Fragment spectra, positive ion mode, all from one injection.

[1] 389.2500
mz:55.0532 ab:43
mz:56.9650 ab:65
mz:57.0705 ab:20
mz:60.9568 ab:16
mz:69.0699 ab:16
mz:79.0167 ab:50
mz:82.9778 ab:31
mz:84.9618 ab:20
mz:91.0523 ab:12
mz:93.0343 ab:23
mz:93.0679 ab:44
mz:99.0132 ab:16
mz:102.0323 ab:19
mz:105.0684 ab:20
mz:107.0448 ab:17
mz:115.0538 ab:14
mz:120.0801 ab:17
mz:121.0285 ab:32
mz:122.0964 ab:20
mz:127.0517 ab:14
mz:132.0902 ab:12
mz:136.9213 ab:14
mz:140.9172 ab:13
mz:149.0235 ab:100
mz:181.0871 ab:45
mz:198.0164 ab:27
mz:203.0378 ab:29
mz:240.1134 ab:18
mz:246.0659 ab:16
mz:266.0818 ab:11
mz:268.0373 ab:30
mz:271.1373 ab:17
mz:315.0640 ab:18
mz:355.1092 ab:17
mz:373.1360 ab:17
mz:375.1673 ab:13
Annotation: Low-mass fragments fit 122.0964 C8H12N+, 120.0801 C8H10N+, 115.0538 C9H7+, 69.0699 C5H9+, 57.0705 C4H9+. Possible markers: 120.0801 (phenylalanine immonium). RT 10.2 min.

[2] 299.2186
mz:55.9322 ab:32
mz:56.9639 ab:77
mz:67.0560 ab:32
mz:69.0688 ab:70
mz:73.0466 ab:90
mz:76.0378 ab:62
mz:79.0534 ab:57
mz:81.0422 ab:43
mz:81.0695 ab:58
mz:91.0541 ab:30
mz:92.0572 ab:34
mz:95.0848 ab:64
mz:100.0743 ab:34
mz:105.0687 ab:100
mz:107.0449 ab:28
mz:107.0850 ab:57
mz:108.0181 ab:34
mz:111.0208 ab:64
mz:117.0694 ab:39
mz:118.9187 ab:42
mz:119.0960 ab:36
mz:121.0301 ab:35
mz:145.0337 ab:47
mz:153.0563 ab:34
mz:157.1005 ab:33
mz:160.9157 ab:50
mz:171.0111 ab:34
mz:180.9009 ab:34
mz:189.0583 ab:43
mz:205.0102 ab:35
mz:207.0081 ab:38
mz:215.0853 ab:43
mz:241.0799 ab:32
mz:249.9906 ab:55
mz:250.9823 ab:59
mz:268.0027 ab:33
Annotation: Low-mass fragments fit 95.0848 C7H11+, 91.0541 C7H7+, 81.0695 C6H9+, 79.0534 C6H7+. Possible markers: 91.0541 (benzyl or tropylium). RT 10.3 min.

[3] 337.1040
mz:55.0177 ab:29 C3H3O+
mz:55.0537 ab:75 C4H7+
mz:56.0564 ab:13
mz:56.9643 ab:17
mz:57.0696 ab:47 C4H9+
mz:67.0542 ab:27 C5H7+
mz:69.0698 ab:66 C5H9+
mz:70.0119 ab:16
mz:73.0473 ab:13
mz:77.0362 ab:11
mz:79.0547 ab:40 C6H7+
mz:81.0700 ab:40 C6H9+
mz:82.0178 ab:20
mz:83.0480 ab:19
mz:93.0704 ab:17 C7H9+
mz:95.0854 ab:46 C7H11+
mz:95.9647 ab:13
mz:97.0660 ab:12
mz:102.0329 ab:17
mz:107.9644 ab:14
mz:108.0192 ab:18
mz:109.0630 ab:51 C5H10NaO+
mz:122.0695 ab:14
mz:123.0791 ab:100
mz:124.0871 ab:15
mz:143.0846 ab:15 C11H11+
mz:144.0948 ab:13
mz:152.0816 ab:17
mz:165.0903 ab:41 C10H13O2+
mz:166.0943 ab:18
mz:167.0827 ab:11
mz:177.0228 ab:13
mz:179.1058 ab:14 C11H15O2+
mz:206.8712 ab:11
mz:260.8620 ab:16
mz:321.1244 ab:11
Annotation: Tentative composition C18H18NaO5+. This spectrum alone may not be enough to confirm it. RT 10.3 min.

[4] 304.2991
mz:54.9842 ab:2
mz:55.0538 ab:3
mz:56.9632 ab:2
mz:57.0684 ab:2
mz:58.0652 ab:23 C3H8N+
mz:59.0685 ab:3
mz:65.0380 ab:13 C5H5+
mz:84.0814 ab:2
mz:91.0542 ab:100 C7H7+
mz:92.0577 ab:14
mz:95.0856 ab:3
mz:133.0314 ab:2
mz:149.0268 ab:2
Annotation: [M]+ of C21H38N; probably Benzododecinium, CCCCCCCCCCCC[N+](C)(C)Cc1ccccc1 or a near isomer. RT 10.3 min.
Structure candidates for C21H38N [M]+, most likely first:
  0.87 Benzododecinium, CCCCCCCCCCCC[N+](C)(C)Cc1ccccc1
  0.13 other

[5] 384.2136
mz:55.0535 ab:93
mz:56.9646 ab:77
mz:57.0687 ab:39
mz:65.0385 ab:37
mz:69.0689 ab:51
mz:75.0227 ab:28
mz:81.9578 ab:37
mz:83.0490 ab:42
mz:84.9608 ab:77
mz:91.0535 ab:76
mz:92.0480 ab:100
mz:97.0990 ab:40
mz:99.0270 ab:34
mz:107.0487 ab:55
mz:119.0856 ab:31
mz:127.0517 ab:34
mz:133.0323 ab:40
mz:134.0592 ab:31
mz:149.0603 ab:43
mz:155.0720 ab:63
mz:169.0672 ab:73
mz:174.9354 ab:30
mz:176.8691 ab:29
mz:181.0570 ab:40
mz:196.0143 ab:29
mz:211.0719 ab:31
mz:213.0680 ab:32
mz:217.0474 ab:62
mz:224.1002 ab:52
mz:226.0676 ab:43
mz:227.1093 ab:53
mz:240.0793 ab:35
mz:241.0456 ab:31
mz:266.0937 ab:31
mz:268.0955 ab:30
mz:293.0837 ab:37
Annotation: Tentative composition C21H31NNaO4+. This ion alone may not settle the call. RT 10.4 min.

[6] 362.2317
mz:55.0537 ab:13 C4H7+
mz:56.9647 ab:14
mz:57.0691 ab:100 C4H9+
mz:69.0703 ab:9 C5H9+
mz:71.0313 ab:5
mz:77.0382 ab:12 C6H5+
mz:79.0546 ab:16 C6H7+
mz:81.0696 ab:7 C6H9+
mz:84.9588 ab:7
mz:102.1281 ab:15 C6H16N+
mz:105.0440 ab:6
mz:106.0657 ab:38 C7H8N+
mz:107.0494 ab:29 C7H7O+
mz:108.0513 ab:8
mz:110.0192 ab:5
mz:113.0156 ab:8
mz:116.0480 ab:6
mz:116.9868 ab:6
mz:117.0550 ab:9 C5H9O3+
mz:117.0692 ab:6 C9H9+
mz:133.0518 ab:6
mz:134.0605 ab:31 C8H8NO+
mz:135.0636 ab:10
mz:202.0758 ab:6
mz:211.0751 ab:7
mz:221.1069 ab:6
mz:224.1175 ab:6
mz:225.0868 ab:7
mz:227.1091 ab:6
mz:230.0914 ab:7
mz:237.0888 ab:8
mz:239.0747 ab:8
mz:239.1436 ab:9
mz:245.1213 ab:7
mz:251.1039 ab:6
mz:253.1202 ab:6
Annotation: Tentative composition C21H32NO4+. RT 10.4 min.

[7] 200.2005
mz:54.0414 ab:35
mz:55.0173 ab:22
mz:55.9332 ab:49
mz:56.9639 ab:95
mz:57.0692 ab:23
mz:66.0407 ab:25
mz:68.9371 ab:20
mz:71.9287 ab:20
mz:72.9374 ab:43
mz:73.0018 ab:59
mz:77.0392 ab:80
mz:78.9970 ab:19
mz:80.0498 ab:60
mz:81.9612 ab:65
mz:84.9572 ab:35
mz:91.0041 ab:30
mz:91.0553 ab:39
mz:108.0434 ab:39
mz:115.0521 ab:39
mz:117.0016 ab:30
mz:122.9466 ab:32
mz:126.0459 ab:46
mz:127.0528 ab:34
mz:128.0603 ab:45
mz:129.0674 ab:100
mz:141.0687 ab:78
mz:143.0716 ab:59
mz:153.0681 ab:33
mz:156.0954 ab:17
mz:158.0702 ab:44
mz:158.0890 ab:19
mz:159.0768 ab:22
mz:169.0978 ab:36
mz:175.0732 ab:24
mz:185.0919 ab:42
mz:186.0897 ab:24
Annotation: Low-mass fragments fit 57.0692 C4H9+. RT 10.4 min.

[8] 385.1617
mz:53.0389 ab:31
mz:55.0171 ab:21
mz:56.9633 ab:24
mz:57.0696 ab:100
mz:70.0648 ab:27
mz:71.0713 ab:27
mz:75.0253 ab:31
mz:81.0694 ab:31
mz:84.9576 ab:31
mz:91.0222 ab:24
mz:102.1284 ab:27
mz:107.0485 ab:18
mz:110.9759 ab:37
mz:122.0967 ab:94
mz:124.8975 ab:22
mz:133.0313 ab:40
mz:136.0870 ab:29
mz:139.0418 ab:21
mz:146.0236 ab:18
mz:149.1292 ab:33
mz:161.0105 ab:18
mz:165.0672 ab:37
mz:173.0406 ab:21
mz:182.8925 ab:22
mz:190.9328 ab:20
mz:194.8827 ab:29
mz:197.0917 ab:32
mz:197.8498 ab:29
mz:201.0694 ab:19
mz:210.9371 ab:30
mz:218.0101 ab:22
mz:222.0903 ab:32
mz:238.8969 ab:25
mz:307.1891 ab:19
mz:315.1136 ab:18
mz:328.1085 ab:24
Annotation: Low-mass fragments fit 122.0967 C8H12N+, 81.0694 C6H9+, 70.0648 C4H8N+, 57.0696 C4H9+, 55.0171 C3H3O+, 53.0389 C4H5+. Possible markers: 70.0648 (proline immonium). RT 10.5 min.

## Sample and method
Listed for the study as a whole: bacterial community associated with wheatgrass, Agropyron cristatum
MS platform: Agilent iFunnel 6550 Q-ToF LC/MS System
Study design: Time-course study of the metabolic stability of control and wheatgrass-associated mixed microbial cultures.
Sample: material: mixed microbial culture
Data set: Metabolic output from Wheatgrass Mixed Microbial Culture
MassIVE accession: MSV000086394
